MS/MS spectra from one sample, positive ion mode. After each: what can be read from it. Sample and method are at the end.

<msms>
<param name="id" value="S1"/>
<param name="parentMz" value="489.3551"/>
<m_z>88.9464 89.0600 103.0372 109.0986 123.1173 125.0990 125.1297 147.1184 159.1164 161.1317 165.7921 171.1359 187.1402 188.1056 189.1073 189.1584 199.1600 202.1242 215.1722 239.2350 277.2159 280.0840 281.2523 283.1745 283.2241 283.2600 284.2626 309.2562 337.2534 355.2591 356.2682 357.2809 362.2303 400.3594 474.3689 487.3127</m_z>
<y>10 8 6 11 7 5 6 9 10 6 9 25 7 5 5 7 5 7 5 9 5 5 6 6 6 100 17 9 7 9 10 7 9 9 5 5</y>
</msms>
Tentative composition C30H49O5+. A better scan would help confirm this. Retention time: 7.3 min.
Annotated peaks: 159.1164: C12H15+; 161.1317: C12H17+; 171.1359: C10H19O2+; 239.2350: C16H31O+; 277.2159: C18H29O2+; 283.2241: C17H31O3+; 283.2600: C18H35O2+; 309.2562: C23H33+; 355.2591: C24H35O2+

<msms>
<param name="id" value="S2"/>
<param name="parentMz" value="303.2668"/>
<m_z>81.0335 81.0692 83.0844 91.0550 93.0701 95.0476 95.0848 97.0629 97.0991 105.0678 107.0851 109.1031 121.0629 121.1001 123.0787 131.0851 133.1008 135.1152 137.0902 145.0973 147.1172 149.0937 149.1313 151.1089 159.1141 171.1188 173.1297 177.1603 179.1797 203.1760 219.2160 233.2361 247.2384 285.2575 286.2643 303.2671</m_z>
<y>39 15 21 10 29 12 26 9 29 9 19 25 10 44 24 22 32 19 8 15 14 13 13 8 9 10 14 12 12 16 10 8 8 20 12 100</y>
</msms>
Tentative composition C21H35O+. Retention time: 7.3 min.
Chance of each structure for C21H34O [M+H]+: CCC1C(=O)CC2C3CCC4CCCCC4(C)C3CCC12C, p=4%; CCC1CCC2C3CCC4CCCC(=O)C4(C)C3CCC12C, p=4%; CCC1CCC2C3CCC4CC(=O)CCC4(C)C3CCC12C, p=3%; not listed, p=89%
Annotated peaks: 81.0335: C5H5O+; 81.0692: C6H9+; 83.0844: C6H11+; 93.0701: C7H9+; 95.0476: C6H7O+; 95.0848: C7H11+; 107.0851: C8H11+; 121.1001: C9H13+; 123.0787: C8H11O+; 131.0851: C10H11+; 133.1008: C10H13+; 135.1152: C10H15+; 149.1313: C11H17+; 285.2575: C21H33+; 286.2643: C21H34+•; 303.2671: C21H35O+ (precursor)

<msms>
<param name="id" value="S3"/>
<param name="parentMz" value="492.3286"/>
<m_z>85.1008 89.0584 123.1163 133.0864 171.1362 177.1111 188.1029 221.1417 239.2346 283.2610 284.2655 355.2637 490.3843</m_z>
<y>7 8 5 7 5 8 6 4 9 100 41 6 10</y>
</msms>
Tentative composition C28H46NO6+. A better scan would help confirm this. Retention time: 7.3 min.
Annotated peaks: 85.1008: C6H13+; 123.1163: C9H15+; 171.1362: C10H19O2+; 239.2346: C16H31O+; 283.2610: C18H35O2+

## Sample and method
Species: Homo sapiens
MS platform: maXis
Preparation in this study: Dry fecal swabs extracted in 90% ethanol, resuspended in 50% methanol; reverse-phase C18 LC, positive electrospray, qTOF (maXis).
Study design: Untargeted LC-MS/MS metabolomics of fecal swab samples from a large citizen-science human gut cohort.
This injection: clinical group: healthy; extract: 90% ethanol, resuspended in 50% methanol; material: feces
Project: AmericanGut3K dataset
Keywords: Fecal
Repository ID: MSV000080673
